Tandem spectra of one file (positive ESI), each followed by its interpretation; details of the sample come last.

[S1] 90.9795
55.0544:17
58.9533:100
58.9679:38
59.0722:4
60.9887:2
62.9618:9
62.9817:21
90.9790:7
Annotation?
Likely inorganic or metal-containing ion. (p = 0.80). Eluted at 154 s.

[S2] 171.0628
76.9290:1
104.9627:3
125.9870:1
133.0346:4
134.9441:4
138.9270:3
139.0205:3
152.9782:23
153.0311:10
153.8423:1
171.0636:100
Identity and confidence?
Likely inorganic or metal-containing ion. A better scan would help confirm this. (p = 0.74). Eluted at 279 s.

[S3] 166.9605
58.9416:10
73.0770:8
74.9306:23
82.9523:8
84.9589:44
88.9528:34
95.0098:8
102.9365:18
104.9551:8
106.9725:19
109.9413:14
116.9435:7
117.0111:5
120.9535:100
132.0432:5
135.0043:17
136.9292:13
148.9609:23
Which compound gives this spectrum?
Likely inorganic or metal-containing ion. A better scan would help confirm this. (p = 0.57). Eluted at 292 s.

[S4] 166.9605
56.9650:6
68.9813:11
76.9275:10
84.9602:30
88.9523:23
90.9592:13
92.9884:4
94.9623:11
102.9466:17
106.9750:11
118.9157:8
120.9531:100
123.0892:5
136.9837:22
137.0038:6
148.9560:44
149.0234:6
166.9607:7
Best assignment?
Likely inorganic or metal-containing ion. (p = 0.80). Eluted at 226 s.

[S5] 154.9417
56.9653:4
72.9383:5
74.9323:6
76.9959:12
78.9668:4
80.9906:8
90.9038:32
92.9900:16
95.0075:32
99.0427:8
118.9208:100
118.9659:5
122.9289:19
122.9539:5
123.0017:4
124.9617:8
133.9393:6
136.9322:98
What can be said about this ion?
Likely inorganic or metal-containing ion. (p = 0.80). Eluted at 177 s.

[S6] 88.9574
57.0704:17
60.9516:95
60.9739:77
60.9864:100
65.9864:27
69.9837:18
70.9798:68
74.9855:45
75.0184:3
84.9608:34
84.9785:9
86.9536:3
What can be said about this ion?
Likely inorganic or metal-containing ion. A better scan would help confirm this. (p = 0.62). Eluted at 198 s.

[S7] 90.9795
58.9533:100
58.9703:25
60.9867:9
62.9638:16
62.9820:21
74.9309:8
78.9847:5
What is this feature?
Likely inorganic or metal-containing ion. (p = 0.80). Eluted at 219 s.

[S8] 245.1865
55.0542:12 C4H7+
83.0846:17 C6H11+
84.9596:7
100.1116:100 C6H14N+
117.1395:17 C6H17N2+
136.9264:17
150.8664:7
180.8750:10
194.8601:11
199.0174:6
208.9187:10
209.1691:12
210.1508:6 C12H20NO2+
217.8841:28
224.9075:7
226.9255:13
227.1720:6
245.1832:46
Which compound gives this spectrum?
C12H25N2O3+; most likely C12H24N2O3 as [M+H]+. No structure assigned. (p = 0.78). Eluted at 280 s.

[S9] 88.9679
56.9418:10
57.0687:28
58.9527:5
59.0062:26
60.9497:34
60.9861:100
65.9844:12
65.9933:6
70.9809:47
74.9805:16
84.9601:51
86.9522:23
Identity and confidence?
Likely inorganic or metal-containing ion. (p = 0.80). Eluted at 235 s.

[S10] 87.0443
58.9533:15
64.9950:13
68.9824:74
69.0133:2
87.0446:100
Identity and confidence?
Ion formula probably C4H7O2+. A better scan would help confirm this. Eluted at 176 s.

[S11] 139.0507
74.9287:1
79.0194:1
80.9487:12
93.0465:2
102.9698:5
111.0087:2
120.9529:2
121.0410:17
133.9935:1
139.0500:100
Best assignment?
C6H7N2O2+; most likely C6H6N2O2 as [M+H]+. No structure assigned. Eluted at 156 s.

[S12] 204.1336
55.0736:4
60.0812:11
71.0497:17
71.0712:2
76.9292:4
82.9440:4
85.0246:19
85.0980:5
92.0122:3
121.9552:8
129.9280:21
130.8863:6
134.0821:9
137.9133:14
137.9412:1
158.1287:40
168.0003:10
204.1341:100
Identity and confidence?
Ion formula C8H18N3O3+; adduct and structure open. A better scan would help confirm this. Eluted at 160 s.

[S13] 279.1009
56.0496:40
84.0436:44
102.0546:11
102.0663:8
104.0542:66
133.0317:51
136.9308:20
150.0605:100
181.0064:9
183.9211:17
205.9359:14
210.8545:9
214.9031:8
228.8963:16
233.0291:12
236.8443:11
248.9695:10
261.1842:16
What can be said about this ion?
[M+H]+ of C10H18N2O5S; best candidate, uncertain: gamma-Glutamylmethionine, CSCCC(NC(=O)CCC(N)C(=O)O)C(=O)O. Much of the strong signal is not assigned to this ion. Eluted at 243 s.

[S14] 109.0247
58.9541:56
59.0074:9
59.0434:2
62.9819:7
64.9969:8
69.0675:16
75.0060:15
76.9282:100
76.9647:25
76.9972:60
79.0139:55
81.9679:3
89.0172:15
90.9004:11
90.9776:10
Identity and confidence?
Precursor loses HF to 89.0172, CH2O to 79.0139, CH4O to 76.9972. Eluted at 221 s.

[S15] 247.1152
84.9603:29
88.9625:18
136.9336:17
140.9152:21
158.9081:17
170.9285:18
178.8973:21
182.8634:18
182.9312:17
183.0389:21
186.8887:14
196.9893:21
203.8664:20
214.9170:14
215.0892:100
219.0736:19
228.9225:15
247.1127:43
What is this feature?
Precursor loses CH4O to 215.0892. Eluted at 265 s.

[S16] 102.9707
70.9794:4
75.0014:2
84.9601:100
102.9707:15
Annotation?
Likely inorganic or metal-containing ion. (p = 0.80). Eluted at 190 s.

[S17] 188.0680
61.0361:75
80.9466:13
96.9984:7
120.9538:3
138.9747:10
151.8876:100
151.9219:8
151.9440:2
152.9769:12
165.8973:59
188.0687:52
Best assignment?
Ion formula probably C9H11NNaO2+. A better scan would help confirm this. Much of the strong signal is not assigned to this ion. Eluted at 249 s.

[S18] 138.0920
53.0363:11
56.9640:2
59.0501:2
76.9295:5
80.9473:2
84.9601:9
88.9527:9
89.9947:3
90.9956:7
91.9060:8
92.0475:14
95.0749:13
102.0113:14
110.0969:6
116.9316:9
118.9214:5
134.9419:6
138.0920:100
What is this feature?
Ion formula probably C8H12NO+. Eluted at 245 s.

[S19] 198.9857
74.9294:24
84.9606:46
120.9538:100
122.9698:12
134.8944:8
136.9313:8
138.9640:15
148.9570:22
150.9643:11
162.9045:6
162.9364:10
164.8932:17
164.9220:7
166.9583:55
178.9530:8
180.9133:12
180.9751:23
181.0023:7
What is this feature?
Likely inorganic or metal-containing ion. (p = 0.80). Eluted at 220 s.

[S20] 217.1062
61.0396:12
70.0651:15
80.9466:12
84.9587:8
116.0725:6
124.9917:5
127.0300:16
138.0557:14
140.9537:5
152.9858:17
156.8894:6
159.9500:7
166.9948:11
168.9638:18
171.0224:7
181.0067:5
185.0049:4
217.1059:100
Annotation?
No confident match or formula. Eluted at 271 s.

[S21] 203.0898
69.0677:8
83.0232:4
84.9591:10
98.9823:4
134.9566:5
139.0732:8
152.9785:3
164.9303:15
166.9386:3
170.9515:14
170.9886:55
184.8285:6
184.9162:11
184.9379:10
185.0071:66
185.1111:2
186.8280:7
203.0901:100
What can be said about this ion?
Precursor loses CH2O2 + H2O to 139.0732. Eluted at 225 s.

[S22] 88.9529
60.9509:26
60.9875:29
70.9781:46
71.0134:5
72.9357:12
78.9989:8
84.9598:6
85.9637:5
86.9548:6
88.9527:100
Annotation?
Likely inorganic or metal-containing ion. (p = 0.80). Eluted at 153 s.

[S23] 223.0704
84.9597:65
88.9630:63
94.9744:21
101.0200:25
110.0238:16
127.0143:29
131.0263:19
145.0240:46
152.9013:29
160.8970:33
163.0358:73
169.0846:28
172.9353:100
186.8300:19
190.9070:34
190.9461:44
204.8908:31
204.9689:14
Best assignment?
Precursor loses C6H6 to 145.0240. Eluted at 226 s.

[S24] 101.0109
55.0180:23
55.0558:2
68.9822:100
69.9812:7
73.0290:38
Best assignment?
Likely inorganic or metal-containing ion. (p = 0.80). Eluted at 163 s.

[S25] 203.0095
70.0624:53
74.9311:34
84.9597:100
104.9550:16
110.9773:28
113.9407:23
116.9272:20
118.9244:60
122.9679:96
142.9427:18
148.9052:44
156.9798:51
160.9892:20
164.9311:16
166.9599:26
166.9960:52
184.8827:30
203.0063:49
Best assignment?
Unknown. Eluted at 161 s.

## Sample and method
Species: Mus musculus
MS platform: 6545 Q-TOF LC/MS
Study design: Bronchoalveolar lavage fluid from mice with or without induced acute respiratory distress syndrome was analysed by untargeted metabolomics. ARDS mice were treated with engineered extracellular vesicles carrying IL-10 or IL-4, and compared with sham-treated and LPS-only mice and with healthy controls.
Sample: material: bronchoalveolar lavage fluid; health: ARDS (acute respiratory distress syndrome); extract: chloroform-methanol-water (1:3:1); latitude and longitude as deposited: 40.00 N, 83.02 W; treatment: LPS, no vesicle treatment
Study: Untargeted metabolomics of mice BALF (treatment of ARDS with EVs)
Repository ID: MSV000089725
